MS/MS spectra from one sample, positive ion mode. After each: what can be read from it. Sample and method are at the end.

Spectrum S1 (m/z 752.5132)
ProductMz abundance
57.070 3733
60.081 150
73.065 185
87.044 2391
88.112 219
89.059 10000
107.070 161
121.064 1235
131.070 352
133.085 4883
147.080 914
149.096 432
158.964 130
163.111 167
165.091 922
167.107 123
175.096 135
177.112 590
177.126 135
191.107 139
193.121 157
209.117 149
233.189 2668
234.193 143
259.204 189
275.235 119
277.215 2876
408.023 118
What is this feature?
Likely CC(C)(C)CC(C)(C)c1ccc(OCCOCCOCCOCCOCCOCCOCCOCCOCCOCCOCCOCCO)cc1 (C38H70O13, [M+NH4]+). Likely class: Benzene and substituted derivatives. tR 18.2 min.
Structure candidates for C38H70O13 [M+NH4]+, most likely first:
  CC(C)(C)CC(C)(C)c1ccc(OCCOCCOCCOCCOCCOCCOCCOCCOCCOCCOCCOCCO)cc1: 0.75
  CCCCCCCCc1ccc(OCCOCCOCCOCCOCCOCCOCCOCCOCCOCCOCCOCCO)cc1: 0.04
  none of these: 0.21
Peaks:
  277.215 = C18H29O2+ (*CCOCCOc1ccc(C(C)(C)CC(C)(C)C)cc1)
  233.189 = C16H25O+ (*CCOc1ccc(C(C)(C)CC(C)(C)C)cc1)
  177.112 = C8H17O4+ (*CCOCCOCCOCCO)
  165.091 = C10H13O2+
  149.096 = C10H13O+
  147.080 = C10H11O+
  133.085 = C6H13O3+ (*CCOCCOCCO)
  121.064 = C8H9O+
  89.059 = C4H9O2+ (*CCOCCO)
  87.044 = C4H7O2+
  57.070 = C4H9+ (*C(C)(C)C)

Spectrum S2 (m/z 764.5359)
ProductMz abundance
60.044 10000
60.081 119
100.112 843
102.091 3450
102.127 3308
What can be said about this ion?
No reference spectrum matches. Formula: undetermined. By mass alone: 102.127 C6H16N+, 102.091 C5H12NO+, 100.112 C6H14N+, 60.044 C2H6NO+. tR 18.1 min.

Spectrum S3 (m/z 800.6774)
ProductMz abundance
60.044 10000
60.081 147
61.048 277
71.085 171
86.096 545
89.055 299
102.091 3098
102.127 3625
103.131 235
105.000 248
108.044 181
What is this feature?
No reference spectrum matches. Formula: undetermined. By mass alone: 102.127 C6H16N+, 102.091 C5H12NO+, 86.096 C5H12N+, 60.044 C2H6NO+. tR 18.1 min.

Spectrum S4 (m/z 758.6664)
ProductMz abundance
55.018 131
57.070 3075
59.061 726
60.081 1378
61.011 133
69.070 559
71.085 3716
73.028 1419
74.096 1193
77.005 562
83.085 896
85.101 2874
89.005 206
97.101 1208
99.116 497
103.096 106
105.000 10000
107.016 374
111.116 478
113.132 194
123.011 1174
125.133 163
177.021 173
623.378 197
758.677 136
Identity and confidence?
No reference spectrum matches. Ranked ion formulas (unconfirmed): C45H92NO5S+ 0.34. By mass alone: 97.101 C7H13+, 85.101 C6H13+, 83.085 C6H11+, 74.096 C4H12N+, 73.028 C3H5O2+, 71.085 C5H11+, 69.070 C5H9+, 60.081 C3H10N+, 59.061 C2H7N2+, 57.070 C4H9+. tR 18.3 min.

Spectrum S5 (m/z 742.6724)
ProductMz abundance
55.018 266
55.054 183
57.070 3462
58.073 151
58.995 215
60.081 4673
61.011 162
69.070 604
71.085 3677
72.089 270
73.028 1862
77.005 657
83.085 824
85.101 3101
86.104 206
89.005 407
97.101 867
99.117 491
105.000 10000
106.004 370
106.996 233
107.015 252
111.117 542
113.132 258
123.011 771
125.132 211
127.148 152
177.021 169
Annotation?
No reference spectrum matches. Formula: undetermined. By mass alone: 111.117 C8H15+, 97.101 C7H13+, 85.101 C6H13+, 83.085 C6H11+, 73.028 C3H5O2+, 71.085 C5H11+, 69.070 C5H9+, 60.081 C3H10N+, 57.070 C4H9+. tR 18.0 min.

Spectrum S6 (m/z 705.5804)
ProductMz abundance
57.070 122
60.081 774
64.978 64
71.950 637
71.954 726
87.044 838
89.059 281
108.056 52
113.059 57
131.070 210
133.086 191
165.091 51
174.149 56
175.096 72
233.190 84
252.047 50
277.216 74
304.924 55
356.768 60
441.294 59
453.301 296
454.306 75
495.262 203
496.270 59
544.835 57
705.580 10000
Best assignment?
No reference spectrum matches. Formula: undetermined. By mass alone: 133.086 C6H13O3+, 131.070 C6H11O3+, 113.059 C6H9O2+, 89.059 C4H9O2+, 87.044 C4H7O2+, 60.081 C3H10N+, 57.070 C4H9+. Possible markers: 133.086 (polyethylene glycol unit), 89.059 (polyethylene glycol unit). tR 18.0 min.

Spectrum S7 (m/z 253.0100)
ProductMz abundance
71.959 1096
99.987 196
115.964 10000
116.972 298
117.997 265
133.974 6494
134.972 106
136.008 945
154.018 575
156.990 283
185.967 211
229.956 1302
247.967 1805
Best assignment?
Reads as inorganic or metal-containing ion. tR 18.1 min.

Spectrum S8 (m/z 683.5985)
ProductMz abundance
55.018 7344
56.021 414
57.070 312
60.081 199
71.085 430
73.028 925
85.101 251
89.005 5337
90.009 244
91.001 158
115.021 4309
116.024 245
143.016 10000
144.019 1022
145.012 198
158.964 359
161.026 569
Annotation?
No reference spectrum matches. Ranked ion formulas (unconfirmed): C42H83O4S+ 0.14. By mass alone: 73.028 C3H5O2+, 55.018 C3H3O+. tR 18.2 min.

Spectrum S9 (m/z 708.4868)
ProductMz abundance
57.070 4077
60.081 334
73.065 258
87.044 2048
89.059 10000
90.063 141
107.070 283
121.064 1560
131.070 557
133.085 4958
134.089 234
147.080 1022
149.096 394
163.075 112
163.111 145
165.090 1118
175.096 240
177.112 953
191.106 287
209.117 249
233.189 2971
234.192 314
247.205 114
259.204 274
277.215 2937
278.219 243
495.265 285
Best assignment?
Likely Octoxynol-11, CC(C)(C)CC(C)(C)c1ccc(OCCOCCOCCOCCOCCOCCOCCOCCOCCOCCOCCO)cc1 (C36H66O12, [M+NH4]+). Likely class: Benzene and substituted derivatives. tR 18.3 min.
Structure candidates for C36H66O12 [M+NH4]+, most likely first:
  Octoxynol-11, CC(C)(C)CC(C)(C)c1ccc(OCCOCCOCCOCCOCCOCCOCCOCCOCCOCCOCCO)cc1: 0.76
  CCCCCCCCc1ccc(OCCOCCOCCOCCOCCOCCOCCOCCOCCOCCOCCO)cc1: 0.03
  none of these: 0.21
Peaks:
  277.215 = C18H29O2+ (*CCOCCOc1ccc(C(C)(C)CC(C)(C)C)cc1)
  233.189 = C16H25O+ (*CCOc1ccc(C(C)(C)CC(C)(C)C)cc1)
  177.112 = C8H17O4+ (*CCOCCOCCOCCO)
  165.090 = C10H13O2+
  147.080 = C10H11O+
  133.085 = C6H13O3+ (*CCOCCOCCO)
  131.070 = C6H11O3+
  121.064 = C8H9O+
  89.059 = C4H9O2+ (*CCOCCO)
  87.044 = C4H7O2+
  57.070 = C4H9+ (*C(C)(C)C)

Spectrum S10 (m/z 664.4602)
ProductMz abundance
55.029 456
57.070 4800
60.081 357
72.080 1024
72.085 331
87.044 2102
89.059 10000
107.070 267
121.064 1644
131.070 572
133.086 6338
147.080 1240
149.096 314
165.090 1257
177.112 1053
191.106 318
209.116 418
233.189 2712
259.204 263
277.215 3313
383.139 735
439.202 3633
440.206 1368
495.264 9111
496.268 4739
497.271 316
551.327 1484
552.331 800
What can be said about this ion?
Best ion formula, uncertain: C34H66NO11+. tR 18.1 min.
Peaks:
  277.215 = C18H29O2+
  233.189 = C16H25O+
  209.116 = C12H17O3+
  177.112 = C8H17O4+
  165.090 = C10H13O2+
  147.080 = C10H11O+
  133.086 = C6H13O3+
  131.070 = C6H11O3+
  121.064 = C8H9O+
  89.059 = C4H9O2+
  87.044 = C4H7O2+
  57.070 = C4H9+

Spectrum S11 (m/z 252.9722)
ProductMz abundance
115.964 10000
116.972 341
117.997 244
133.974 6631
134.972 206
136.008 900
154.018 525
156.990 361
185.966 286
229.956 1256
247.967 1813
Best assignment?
Reads as inorganic or metal-containing ion. tR 18.0 min.

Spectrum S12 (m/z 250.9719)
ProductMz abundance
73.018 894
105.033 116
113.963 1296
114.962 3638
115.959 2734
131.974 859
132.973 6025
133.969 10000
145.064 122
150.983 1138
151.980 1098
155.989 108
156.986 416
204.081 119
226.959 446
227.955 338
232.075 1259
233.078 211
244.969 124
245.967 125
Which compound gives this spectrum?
Reads as inorganic or metal-containing ion. tR 18.0 min.

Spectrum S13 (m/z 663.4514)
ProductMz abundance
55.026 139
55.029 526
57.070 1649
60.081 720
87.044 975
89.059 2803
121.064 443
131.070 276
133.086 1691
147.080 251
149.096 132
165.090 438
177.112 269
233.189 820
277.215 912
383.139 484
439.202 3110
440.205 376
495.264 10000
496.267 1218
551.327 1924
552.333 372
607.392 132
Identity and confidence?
Likely Tris(2,4-di-tert-butylphenyl)phosphate, CC(C)(C)c1ccc(OP(=O)(Oc2ccc(C(C)(C)C)cc2C(C)(C)C)Oc2ccc(C(C)(C)C)cc2C(C)(C)C)c(C(C)(C)C)c1 (C42H63O4P, [M+H]+). Likely class: Organic phosphoric acids and derivatives. tR 17.9 min.
Structure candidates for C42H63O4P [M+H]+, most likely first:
  Tris(2,4-di-tert-butylphenyl)phosphate, CC(C)(C)c1ccc(OP(=O)(Oc2ccc(C(C)(C)C)cc2C(C)(C)C)Oc2ccc(C(C)(C)C)cc2C(C)(C)C)c(C(C)(C)C)c1: 0.71
  tris(3,5-ditert-butylphenyl) phosphate, CC(C)(C)c1cc(OP(=O)(Oc2cc(C(C)(C)C)cc(C(C)(C)C)c2)Oc2cc(C(C)(C)C)cc(C(C)(C)C)c2)cc(C(C)(C)C)c1: 0.05
  tris(2,5-ditert-butylphenyl) phosphate, CC(C)(C)c1ccc(C(C)(C)C)c(OP(=O)(Oc2cc(C(C)(C)C)ccc2C(C)(C)C)Oc2cc(C(C)(C)C)ccc2C(C)(C)C)c1: 0.05
  tris(3,4-ditert-butylphenyl) phosphate, CC(C)(C)c1ccc(OP(=O)(Oc2ccc(C(C)(C)C)c(C(C)(C)C)c2)Oc2ccc(C(C)(C)C)c(C(C)(C)C)c2)cc1C(C)(C)C: 0.03
  none of these: 0.16
Peaks:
  551.327 = C34H48O4P+
  495.264 = C30H40O4P+
  439.202 = C26H32O4P+
  383.139 = C22H24O4P+
  233.189 = C16H25O+
  121.064 = C8H9O+
  57.070 = C4H9+ (*C(C)(C)C)

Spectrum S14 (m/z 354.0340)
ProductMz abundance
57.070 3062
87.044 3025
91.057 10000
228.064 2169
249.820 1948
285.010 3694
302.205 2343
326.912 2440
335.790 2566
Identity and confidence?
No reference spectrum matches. Formula: undetermined. By mass alone: 87.044 C4H7O2+, 57.070 C4H9+. tR 18.1 min.

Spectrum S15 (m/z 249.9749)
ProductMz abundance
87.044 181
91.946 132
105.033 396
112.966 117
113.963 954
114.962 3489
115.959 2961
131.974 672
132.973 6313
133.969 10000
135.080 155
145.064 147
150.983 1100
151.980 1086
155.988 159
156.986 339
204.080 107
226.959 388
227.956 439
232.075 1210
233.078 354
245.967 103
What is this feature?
Reads as inorganic or metal-containing ion. tR 18.2 min.

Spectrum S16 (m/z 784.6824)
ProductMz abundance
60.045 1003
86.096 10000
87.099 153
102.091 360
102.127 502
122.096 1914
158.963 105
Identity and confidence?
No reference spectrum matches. Formula: undetermined. By mass alone: 122.096 C8H12N+, 102.127 C6H16N+, 86.096 C5H12N+, 60.045 C2H6NO+. Possible markers: 86.096 (leucine or isoleucine immonium). tR 18.2 min.

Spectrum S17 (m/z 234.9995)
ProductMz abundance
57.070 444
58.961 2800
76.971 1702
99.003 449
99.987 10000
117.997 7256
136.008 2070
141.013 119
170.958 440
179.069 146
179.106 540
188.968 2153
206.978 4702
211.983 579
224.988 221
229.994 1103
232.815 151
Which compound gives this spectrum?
Reads as inorganic or metal-containing ion. tR 18.1 min.

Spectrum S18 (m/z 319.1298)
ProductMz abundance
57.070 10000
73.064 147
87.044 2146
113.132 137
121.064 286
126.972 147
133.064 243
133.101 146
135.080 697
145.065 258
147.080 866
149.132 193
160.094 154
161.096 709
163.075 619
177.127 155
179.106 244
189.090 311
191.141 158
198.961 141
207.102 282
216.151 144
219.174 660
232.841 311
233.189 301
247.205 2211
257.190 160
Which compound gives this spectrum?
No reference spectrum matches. Ranked ion formulas (unconfirmed): C14H24O6P+ 0.46. By mass alone: 135.080 C9H11O+, 87.044 C4H7O2+, 57.070 C4H9+. tR 18.2 min.

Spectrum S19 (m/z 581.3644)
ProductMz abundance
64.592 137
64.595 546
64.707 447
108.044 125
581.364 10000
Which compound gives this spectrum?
Composition C30H54NaO9+; not identified further. Another ion of the same compound would help confirm this. tR 18.0 min.

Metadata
Organism: Staphylococcus aureus
Instrument: Q Exactive Plus
Extract: trypsin digest in MeOH/H2O 1:1
Strain: SA113
Material: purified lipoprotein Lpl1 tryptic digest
Study: Staphylococcus aureus lipopeptides
